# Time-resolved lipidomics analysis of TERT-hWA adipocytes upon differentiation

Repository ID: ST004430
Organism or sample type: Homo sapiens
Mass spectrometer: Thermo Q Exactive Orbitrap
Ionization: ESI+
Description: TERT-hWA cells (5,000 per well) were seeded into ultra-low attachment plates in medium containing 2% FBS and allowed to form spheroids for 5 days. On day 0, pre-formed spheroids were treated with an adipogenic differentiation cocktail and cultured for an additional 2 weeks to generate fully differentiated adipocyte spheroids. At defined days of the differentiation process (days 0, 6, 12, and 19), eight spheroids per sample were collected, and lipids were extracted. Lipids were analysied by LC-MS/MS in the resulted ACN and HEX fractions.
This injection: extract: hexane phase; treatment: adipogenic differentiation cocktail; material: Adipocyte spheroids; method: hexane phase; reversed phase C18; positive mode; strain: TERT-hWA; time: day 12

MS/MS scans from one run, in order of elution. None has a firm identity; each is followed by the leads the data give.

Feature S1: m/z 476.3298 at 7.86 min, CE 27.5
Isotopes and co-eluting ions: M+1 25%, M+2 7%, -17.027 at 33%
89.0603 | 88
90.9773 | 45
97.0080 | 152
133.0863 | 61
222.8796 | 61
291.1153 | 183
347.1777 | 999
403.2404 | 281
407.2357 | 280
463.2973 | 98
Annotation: Tentatively bis(2,4-ditert-butylphenyl) hydrogen phosphite, CC(C)(C)c1ccc(OP(O)Oc2ccc(C(C)(C)C)cc2C(C)(C)C)c(C(C)(C)C)c1 (C28H43O3P, [M+NH4]+). Class: Benzene and substituted derivatives.
Chance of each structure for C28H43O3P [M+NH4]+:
  bis(2,4-ditert-butylphenyl) hydrogen phosphite, CC(C)(C)c1ccc(OP(O)Oc2ccc(C(C)(C)C)cc2C(C)(C)C)c(C(C)(C)C)c1: 55%
  other: 45%
Peak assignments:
  291.1153 C16H20O3P+
  347.1777 C20H28O3P+
  403.2404 C24H36O3P+ (loss of C4H11N)

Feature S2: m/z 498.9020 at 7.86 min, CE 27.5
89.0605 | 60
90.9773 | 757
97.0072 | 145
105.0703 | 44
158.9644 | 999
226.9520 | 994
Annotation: Probably not a sample metabolite as such: salt cluster ion, C7H3O10F6Na6+. The spectrum may be mixed.

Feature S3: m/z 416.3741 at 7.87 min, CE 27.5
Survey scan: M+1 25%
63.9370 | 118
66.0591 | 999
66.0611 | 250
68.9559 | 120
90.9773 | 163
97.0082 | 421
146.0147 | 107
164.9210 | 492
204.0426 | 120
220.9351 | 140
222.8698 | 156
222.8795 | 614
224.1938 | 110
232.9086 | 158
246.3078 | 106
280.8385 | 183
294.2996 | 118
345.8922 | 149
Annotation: Ion formula probably C24H50NO4+. This scan alone may not settle the call. Much of the strong signal is not assigned to this ion.

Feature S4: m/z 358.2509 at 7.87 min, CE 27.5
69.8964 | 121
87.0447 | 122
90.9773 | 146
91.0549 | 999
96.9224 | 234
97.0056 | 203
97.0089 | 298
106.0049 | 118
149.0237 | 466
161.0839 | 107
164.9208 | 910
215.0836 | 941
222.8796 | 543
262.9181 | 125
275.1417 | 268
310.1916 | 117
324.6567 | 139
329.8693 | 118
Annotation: Fragments with one fitting formula: 91.0549 C7H7+, 87.0447 C4H7O2+. Formula: undetermined. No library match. The spectrum may be mixed.

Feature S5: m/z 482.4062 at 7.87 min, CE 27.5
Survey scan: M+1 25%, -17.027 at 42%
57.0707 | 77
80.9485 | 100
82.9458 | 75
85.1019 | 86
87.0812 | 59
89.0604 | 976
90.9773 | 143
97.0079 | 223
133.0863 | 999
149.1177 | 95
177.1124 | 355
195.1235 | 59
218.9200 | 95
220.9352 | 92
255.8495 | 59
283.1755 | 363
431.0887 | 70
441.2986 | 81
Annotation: Ion C25H56NO7+, likely [M+NH4]+ of C25H52O7; structure open. Class: Organooxygen compounds.
Chance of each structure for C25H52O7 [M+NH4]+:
  CCCCCCCCCCCCCOCCOCCOCCOCCOCCOCCO: 27%
  CCCCCCCCCCCC(C)OCCOCCOCCOCCOCCOCCO (in silico): 8%
  other: 65%
Peak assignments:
  57.0707 C4H9+
  85.1019 C6H13+
  87.0812 C5H11O+
  149.1177 C7H17O3+
  195.1235 C8H19O5+
  283.1755 C12H27O7+

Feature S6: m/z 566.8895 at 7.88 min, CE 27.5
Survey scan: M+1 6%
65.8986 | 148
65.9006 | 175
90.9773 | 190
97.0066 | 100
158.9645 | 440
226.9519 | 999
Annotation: Likely inorganic or metal-containing ion.

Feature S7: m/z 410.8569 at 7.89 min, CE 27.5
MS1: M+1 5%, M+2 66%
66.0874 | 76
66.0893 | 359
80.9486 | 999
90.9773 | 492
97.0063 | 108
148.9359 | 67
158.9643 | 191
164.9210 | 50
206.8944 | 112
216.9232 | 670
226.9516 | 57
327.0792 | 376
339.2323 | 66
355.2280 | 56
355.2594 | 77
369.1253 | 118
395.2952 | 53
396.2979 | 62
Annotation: Probably not a sample metabolite as such: salt cluster ion, C4H4O8Cl2Na7+.

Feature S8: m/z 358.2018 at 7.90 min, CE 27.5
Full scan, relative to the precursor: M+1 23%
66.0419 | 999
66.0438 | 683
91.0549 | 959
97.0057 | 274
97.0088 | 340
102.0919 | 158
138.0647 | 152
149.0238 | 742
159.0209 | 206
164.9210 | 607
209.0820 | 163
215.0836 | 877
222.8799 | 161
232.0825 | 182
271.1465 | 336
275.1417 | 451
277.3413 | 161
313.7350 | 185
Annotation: Ion formula probably C21H28NO4+. This spectrum alone may not be enough to confirm it. Much of the strong signal is not assigned to this ion.
